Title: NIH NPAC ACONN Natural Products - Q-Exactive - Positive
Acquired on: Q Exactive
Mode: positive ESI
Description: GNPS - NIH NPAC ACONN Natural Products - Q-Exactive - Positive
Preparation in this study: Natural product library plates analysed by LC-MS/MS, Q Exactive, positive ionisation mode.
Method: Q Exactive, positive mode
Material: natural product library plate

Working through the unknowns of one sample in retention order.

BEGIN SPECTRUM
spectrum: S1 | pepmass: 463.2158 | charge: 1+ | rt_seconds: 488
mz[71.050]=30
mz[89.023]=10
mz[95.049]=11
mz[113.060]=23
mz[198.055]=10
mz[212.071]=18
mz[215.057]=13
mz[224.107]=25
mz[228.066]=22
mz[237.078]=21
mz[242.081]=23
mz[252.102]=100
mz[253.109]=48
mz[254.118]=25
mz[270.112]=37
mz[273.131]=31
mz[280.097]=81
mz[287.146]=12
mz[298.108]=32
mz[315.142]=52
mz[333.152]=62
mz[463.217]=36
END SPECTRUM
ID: Low-mass fragments fit 113.060 C6H9O2+, 95.049 C6H7O+, 89.023 C3H5O3+, 71.050 C4H7O+.

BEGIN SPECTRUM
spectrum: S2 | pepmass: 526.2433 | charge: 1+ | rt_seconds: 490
mz[95.085]=4 C7H11+
mz[106.029]=20 C6H4NO+
mz[122.060]=15 C7H8NO+
mz[133.101]=16 C10H13+
mz[145.101]=12 C11H13+
mz[147.044]=4 C9H7O2+
mz[148.039]=64 C8H6NO2+
mz[173.059]=4 C11H9O2+
mz[173.096]=10 C12H13O+
mz[173.133]=6 C13H17+
mz[187.148]=20 C14H19+
mz[199.148]=5 C15H19+
mz[202.050]=63 C11H8NO3+
mz[218.045]=8 C11H8NO4+
mz[241.159]=6 C17H21O+
mz[267.138]=20 C18H19O2+
mz[285.148]=10 C18H21O3+
mz[320.129]=11 C20H18NO3+
mz[332.130]=8
mz[388.191]=10 C25H26NO3+
mz[508.233]=5 C29H34NO7+
mz[526.243]=100 C29H36NO8+ precursor
END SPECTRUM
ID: Tentatively CC(=O)OCC1(C)C(OC(C)=O)CCC2(C)C3C(O)c4c(cc(-c5cccnc5)oc4=O)OC3(C)CCC12 or a related isomer (C29H35NO8, [M+H]+).
Possible structures for C29H35NO8 [M+H]+ (probability): CC(=O)OCC1(C)C(OC(C)=O)CCC2(C)C3C(O)c4c(cc(-c5cccnc5)oc4=O)OC3(C)CCC12, p=40%; CC1(COC(=O)C2CC2)C(O)CCC2(C)C1CC(O)C1(C)Oc3cc(-c4cccnc4)oc(=O)c3C(O)C21, p=5%; not listed, p=55%

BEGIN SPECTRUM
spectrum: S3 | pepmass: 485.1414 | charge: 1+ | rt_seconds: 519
mz[57.927]=1
mz[94.869]=1
mz[105.907]=1
mz[156.883]=1
mz[246.221]=1
mz[261.184]=1
mz[361.110]=1
mz[397.047]=1
mz[400.752]=1
mz[412.073]=2
mz[417.321]=1
mz[427.100]=3
mz[455.095]=89 C21H20NaO10+
mz[470.119]=47 C22H23NaO10+•
mz[485.142]=100 C23H26NaO10+ precursor
END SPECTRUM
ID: Tentative composition C23H26NaO10+.
